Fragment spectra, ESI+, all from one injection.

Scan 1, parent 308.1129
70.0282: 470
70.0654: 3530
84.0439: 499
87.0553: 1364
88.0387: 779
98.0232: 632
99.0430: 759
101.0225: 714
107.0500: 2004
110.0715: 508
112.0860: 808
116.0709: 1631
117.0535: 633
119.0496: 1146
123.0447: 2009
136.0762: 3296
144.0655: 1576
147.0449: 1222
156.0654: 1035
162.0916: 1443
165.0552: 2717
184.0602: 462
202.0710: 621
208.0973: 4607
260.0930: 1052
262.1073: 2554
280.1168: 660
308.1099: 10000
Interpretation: Losses from the precursor: CH2O2 to 262.1073. Small ions: 156.0654 C7H10NO3+, 144.0655 C6H10NO3+, 136.0762 C8H10NO+, 123.0447 C7H7O2+, 116.0709 C5H10NO2+, 110.0715 C5H8N3+, 98.0232 C4H4NO2+, 87.0553 C3H7N2O+, 70.0654 C4H8N+, 70.0282 C3H4NO+. Formula: undetermined. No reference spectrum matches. The spectrum may be mixed. Retention 101 s. Energy setting: 32.

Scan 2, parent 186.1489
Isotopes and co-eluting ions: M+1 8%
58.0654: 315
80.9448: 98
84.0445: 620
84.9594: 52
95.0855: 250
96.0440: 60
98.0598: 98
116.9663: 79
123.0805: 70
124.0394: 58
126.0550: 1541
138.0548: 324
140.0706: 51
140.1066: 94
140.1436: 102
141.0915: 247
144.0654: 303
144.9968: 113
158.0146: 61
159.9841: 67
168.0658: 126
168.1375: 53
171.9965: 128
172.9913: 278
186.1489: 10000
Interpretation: Tentative composition C10H20NO2+. Retention 127 s. Energy setting: 32.

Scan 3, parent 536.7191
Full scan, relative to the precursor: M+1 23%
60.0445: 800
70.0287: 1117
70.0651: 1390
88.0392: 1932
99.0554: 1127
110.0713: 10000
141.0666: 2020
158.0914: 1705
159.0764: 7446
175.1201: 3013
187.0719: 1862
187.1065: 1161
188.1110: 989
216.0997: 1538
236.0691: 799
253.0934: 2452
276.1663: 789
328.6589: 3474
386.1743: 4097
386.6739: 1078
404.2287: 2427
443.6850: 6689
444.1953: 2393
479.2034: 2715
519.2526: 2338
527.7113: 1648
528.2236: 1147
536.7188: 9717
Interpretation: Small ions: 159.0764 C6H11N2O3+, 110.0713 C5H8N3+, 99.0554 C4H7N2O+, 88.0392 C3H6NO2+, 70.0651 C4H8N+, 70.0287 C3H4NO+, 60.0445 C2H6NO+. Formula: undetermined. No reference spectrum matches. Retention 112 s. Energy setting: 32.

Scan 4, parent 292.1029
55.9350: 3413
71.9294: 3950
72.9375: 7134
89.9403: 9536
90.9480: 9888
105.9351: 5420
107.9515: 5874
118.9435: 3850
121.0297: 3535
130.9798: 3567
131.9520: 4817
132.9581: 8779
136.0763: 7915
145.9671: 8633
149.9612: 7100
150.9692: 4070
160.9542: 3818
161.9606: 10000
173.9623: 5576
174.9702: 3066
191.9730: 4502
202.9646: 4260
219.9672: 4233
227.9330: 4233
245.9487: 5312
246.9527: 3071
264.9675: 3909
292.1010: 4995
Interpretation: Formula: undetermined. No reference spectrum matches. The spectrum may be mixed. Retention 101 s. Energy setting: 32.

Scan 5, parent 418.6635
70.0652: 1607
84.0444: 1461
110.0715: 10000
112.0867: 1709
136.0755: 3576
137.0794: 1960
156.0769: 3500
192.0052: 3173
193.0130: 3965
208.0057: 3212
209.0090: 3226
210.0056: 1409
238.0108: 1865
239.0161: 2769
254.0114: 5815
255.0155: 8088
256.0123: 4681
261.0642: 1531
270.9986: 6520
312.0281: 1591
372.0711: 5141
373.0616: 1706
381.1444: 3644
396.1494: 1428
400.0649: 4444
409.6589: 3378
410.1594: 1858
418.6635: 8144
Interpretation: Small ions: 156.0769 C6H10N3O2+, 136.0755 C8H10NO+, 112.0867 C5H10N3+, 110.0715 C5H8N3+, 84.0444 C4H6NO+, 70.0652 C4H8N+. Formula: undetermined. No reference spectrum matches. Retention 94 s. Energy setting: 32.

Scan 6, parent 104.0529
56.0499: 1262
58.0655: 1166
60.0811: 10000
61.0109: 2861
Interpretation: Tentative composition C4H10NS+. May be an in-source fragment. Estimated probability 0.87. The spectrum may be mixed. Retention 67 s. Energy setting: 32.
Peaks: m/z 61.0109 C2H5S+; m/z 60.0811 C3H10N+; m/z 58.0655 C3H8N+; m/z 56.0499 C3H6N+

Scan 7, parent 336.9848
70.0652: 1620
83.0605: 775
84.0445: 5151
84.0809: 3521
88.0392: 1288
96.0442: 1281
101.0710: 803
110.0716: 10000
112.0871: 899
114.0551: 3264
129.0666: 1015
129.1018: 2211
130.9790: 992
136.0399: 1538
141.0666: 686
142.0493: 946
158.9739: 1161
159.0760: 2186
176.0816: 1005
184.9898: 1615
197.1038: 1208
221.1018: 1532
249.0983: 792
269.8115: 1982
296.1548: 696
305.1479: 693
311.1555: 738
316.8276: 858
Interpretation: Small ions: 114.0551 C5H8NO2+, 112.0871 C5H10N3+, 110.0716 C5H8N3+, 101.0710 C4H9N2O+, 96.0442 C5H6NO+, 88.0392 C3H6NO2+, 84.0809 C5H10N+, 84.0445 C4H6NO+, 83.0605 C4H7N2+, 70.0652 C4H8N+. Formula: undetermined. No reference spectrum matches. Retention 79 s. Energy setting: 32.

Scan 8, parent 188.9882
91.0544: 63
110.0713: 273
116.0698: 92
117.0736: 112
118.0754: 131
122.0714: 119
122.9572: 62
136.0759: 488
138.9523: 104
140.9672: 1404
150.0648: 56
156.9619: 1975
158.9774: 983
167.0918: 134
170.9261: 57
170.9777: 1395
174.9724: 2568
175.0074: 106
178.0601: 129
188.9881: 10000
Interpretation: Reads as inorganic or metal-containing ion. Estimated probability 0.65. Retention 83 s. Energy setting: 32.

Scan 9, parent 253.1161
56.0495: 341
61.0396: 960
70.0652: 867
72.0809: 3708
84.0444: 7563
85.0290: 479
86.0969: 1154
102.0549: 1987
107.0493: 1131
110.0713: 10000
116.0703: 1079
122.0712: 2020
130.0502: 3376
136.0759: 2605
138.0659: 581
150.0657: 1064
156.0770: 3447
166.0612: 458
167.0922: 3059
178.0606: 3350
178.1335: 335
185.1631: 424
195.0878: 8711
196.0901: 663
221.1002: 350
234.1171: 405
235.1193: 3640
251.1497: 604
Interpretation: Small ions: 130.0502 C5H8NO3+, 122.0712 C6H8N3+, 116.0703 C5H10NO2+, 110.0713 C5H8N3+, 102.0549 C4H8NO2+, 86.0969 C5H12N+, 84.0444 C4H6NO+, 72.0809 C4H10N+, 70.0652 C4H8N+. Formula: undetermined. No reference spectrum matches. Retention 79 s. Energy setting: 32.

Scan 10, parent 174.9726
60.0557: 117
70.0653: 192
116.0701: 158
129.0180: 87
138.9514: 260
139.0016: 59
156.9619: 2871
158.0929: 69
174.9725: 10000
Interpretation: Losses from the precursor: H2O to 156.9619. Ranked ion formulas (unconfirmed): C5H4ClN2OS+, score 0.49. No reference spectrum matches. Retention 83 s. Energy setting: 32.

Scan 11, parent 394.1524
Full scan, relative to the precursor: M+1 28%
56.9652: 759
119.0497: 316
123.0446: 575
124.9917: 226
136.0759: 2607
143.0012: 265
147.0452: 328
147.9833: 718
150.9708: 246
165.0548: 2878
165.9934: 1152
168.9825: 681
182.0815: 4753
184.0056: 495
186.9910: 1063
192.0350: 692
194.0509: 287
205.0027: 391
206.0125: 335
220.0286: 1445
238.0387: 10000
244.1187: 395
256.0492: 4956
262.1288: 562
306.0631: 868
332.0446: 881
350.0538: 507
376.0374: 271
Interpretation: Small ions: 136.0759 C8H10NO+, 123.0446 C7H7O2+. Formula: undetermined. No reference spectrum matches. Retention 93 s. Energy setting: 32.

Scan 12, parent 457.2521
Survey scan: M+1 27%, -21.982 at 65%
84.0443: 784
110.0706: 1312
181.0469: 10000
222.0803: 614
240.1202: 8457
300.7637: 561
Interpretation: [2M+Na]+ of C10H19NO4, probably Propionylcarnitine, CCC(=O)OC(CC(=O)[O-])C[N+](C)(C)C. This ion alone may not settle the call. Estimated probability 0.81. Retention 131 s. Energy setting: 32.
Peaks: m/z 240.1202 C10H19NNaO4+; m/z 181.0469 C7H10NaO4+; m/z 84.0443 C4H6NO+

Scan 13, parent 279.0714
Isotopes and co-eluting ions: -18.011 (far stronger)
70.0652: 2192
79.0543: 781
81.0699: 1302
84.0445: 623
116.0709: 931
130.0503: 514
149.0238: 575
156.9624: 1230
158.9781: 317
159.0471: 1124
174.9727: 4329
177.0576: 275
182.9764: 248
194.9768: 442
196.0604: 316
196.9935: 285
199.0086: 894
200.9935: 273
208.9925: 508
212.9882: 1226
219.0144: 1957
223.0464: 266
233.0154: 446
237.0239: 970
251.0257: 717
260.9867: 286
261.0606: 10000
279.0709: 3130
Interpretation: Losses from the precursor: H2O to 261.0606. Small ions: 130.0503 C5H8NO3+, 116.0709 C5H10NO2+, 84.0445 C4H6NO+, 79.0543 C6H7+, 70.0652 C4H8N+. Formula: undetermined. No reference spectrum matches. Retention 83 s. Energy setting: 32.

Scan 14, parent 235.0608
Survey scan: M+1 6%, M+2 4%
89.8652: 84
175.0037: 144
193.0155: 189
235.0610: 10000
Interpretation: Probably not a sample metabolite as such: iron adduct ion, FeC6H17N3O3+. This scan alone may not settle the call. Estimated probability 0.80. Retention 110 s. Energy setting: 32.

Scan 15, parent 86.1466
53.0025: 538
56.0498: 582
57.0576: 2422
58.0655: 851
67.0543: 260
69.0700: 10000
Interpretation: Formula: undetermined. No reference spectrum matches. The spectrum may be mixed. Retention 108 s. Energy setting: 32.

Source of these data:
Organism or sample type: Homo sapiens
Acquired on: Thermo Q Exactive HF-X Orbitrap
Sample metadata: material: seminal plasma; birth outcome: Not-live birth; clinical group: normal semen quality; chromatography: Reversed phase; Acquity UPLC HSS T3 C18 (100 x 2.1mm, 1.8um); seminal quality: NSQ
Study: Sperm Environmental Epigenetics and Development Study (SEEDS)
